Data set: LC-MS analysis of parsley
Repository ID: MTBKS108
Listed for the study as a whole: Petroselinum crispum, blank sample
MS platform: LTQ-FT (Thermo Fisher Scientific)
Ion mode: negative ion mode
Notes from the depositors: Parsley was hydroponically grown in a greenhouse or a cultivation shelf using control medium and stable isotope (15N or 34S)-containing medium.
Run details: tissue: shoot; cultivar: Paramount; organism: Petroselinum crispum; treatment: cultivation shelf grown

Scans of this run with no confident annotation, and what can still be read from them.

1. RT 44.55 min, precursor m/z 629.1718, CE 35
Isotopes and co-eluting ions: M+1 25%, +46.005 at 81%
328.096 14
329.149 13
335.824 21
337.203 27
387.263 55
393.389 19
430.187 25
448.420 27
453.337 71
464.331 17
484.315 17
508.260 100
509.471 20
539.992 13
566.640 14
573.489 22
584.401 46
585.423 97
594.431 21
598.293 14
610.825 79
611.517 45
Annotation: Tentative composition C27H33O17-. Some main peaks are unassigned, so the spectrum may be mixed.

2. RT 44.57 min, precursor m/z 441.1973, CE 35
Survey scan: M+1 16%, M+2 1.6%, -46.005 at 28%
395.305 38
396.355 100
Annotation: Tentative composition C18H33O12-. This ion alone may not settle the call. Some main peaks are unassigned, so the spectrum may be mixed.

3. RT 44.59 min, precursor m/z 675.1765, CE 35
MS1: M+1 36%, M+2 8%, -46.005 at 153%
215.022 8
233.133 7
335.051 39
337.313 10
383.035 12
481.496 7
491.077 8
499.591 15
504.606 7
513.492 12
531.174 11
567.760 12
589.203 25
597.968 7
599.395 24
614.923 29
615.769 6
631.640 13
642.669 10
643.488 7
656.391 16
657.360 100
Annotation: Tentative composition C28H35O19-. This ion alone may not settle the call. Some main peaks are unassigned, so the spectrum may be mixed.

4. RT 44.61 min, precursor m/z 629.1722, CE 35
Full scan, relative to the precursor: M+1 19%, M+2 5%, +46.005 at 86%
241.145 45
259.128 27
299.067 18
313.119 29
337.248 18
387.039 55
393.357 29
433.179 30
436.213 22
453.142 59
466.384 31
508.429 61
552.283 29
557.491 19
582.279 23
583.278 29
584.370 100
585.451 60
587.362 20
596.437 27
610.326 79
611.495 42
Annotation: Tentative composition C27H33O17-. A better scan would help confirm this. Some main peaks are unassigned, so the spectrum may be mixed.

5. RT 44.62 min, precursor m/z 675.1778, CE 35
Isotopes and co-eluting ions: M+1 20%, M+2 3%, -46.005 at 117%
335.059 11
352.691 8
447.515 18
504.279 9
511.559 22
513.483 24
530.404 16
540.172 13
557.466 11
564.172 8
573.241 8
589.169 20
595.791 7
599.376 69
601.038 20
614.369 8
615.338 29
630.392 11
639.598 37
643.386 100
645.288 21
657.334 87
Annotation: Tentative composition C28H35O19-. This ion alone may not settle the call. Some main peaks are unassigned, so the spectrum may be mixed.

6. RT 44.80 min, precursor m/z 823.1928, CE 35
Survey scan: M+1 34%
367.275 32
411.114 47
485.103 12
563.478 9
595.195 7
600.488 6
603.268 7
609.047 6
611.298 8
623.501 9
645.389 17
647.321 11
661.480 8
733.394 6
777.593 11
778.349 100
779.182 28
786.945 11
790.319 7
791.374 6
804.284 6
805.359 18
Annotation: Tentative composition C36H39O22-. Some main peaks are unassigned, so the spectrum may be mixed.

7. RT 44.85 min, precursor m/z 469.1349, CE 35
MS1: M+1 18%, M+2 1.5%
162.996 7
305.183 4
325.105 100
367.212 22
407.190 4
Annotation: Ion formula C21H25O12-; adduct and structure open. A better scan would help confirm this. Some main peaks are unassigned, so the spectrum may be mixed.

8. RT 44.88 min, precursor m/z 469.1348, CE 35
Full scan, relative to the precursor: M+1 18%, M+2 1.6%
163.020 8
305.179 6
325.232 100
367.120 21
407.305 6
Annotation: Ion formula C21H25O12-; adduct and structure open. A better scan would help confirm this. Some main peaks are unassigned, so the spectrum may be mixed.

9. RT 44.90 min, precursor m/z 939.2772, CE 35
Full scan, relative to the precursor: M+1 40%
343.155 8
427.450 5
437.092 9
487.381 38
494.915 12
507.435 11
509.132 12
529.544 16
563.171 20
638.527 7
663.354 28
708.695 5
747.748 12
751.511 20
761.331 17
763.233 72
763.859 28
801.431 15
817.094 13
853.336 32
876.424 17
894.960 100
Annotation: Ion C42H51O24-, likely [M-H]- of C42H52O24; structure open. Some main peaks are unassigned, so the spectrum may be mixed.

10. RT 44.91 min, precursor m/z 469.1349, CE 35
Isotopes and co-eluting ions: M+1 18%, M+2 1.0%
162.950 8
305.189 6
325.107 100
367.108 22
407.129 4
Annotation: Ion formula C21H25O12-; adduct and structure open. A better scan would help confirm this.

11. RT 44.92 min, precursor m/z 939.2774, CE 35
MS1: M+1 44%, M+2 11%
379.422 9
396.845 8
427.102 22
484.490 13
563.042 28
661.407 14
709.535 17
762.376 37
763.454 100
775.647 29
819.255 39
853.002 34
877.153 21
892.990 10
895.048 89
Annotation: Tentative composition C42H51O24-. A better scan would help confirm this. Some main peaks are unassigned, so the spectrum may be mixed.

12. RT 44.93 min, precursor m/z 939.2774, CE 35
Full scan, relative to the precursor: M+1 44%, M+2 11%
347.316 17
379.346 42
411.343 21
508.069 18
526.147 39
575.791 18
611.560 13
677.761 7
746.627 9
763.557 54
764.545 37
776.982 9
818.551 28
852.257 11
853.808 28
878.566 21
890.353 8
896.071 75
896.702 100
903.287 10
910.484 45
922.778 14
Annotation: Tentative composition C42H51O24-. Some main peaks are unassigned, so the spectrum may be mixed.

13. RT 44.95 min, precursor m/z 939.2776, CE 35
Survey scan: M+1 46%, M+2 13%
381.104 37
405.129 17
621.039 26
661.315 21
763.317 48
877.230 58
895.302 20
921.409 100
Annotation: Tentative composition C42H51O24-. A better scan would help confirm this. Some main peaks are unassigned, so the spectrum may be mixed.

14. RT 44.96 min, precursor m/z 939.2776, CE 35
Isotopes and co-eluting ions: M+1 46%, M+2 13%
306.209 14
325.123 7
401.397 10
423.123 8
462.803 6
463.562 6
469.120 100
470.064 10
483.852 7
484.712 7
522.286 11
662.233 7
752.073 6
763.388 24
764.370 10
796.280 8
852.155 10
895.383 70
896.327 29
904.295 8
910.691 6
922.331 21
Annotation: Tentative composition C42H51O24-. Some main peaks are unassigned, so the spectrum may be mixed.

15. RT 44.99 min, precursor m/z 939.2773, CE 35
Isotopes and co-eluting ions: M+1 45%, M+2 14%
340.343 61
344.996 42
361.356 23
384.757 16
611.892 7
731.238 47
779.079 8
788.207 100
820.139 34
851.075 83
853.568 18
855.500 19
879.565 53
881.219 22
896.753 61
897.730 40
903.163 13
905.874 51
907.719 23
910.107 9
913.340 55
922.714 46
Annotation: Tentative composition C42H51O24-. A better scan would help confirm this. Some main peaks are unassigned, so the spectrum may be mixed.

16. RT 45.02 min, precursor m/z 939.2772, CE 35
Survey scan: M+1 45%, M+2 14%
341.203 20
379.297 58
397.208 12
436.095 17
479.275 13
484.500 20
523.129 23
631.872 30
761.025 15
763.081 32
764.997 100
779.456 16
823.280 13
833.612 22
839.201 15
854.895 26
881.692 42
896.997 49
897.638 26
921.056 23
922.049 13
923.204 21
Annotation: Tentative composition C42H51O24-. A better scan would help confirm this. Some main peaks are unassigned, so the spectrum may be mixed.

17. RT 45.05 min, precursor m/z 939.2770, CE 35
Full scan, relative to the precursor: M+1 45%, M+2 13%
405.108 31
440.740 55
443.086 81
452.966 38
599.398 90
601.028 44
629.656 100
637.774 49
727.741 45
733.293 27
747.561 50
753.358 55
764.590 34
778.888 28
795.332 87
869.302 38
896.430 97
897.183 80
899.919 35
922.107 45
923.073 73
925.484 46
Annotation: Tentative composition C42H51O24-. A better scan would help confirm this. Some main peaks are unassigned, so the spectrum may be mixed.

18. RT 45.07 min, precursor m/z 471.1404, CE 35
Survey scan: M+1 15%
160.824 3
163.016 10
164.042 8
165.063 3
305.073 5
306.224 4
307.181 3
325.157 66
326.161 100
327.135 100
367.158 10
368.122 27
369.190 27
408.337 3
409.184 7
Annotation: Ion formula C21H25O12-; adduct and structure open. What was isolated is the M+2 isotope of that ion.

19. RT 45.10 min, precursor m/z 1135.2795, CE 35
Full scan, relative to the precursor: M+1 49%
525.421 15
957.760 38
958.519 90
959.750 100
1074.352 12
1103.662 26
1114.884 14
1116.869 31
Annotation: Tentative composition C50H55O30-. A better scan would help confirm this. Some main peaks are unassigned, so the spectrum may be mixed.

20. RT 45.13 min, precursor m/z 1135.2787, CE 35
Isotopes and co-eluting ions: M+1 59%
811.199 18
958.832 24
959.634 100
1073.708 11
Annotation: Tentative composition C50H55O30-. Some main peaks are unassigned, so the spectrum may be mixed.

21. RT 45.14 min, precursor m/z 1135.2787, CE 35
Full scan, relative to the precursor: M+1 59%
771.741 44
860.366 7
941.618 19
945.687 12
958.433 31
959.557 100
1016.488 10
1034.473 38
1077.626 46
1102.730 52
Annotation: Tentative composition C50H55O30-. A better scan would help confirm this. Some main peaks are unassigned, so the spectrum may be mixed.

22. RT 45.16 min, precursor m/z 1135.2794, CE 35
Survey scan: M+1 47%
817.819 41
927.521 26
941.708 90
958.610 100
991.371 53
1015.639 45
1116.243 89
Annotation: Tentative composition C50H55O30-. A better scan would help confirm this. Some main peaks are unassigned, so the spectrum may be mixed.
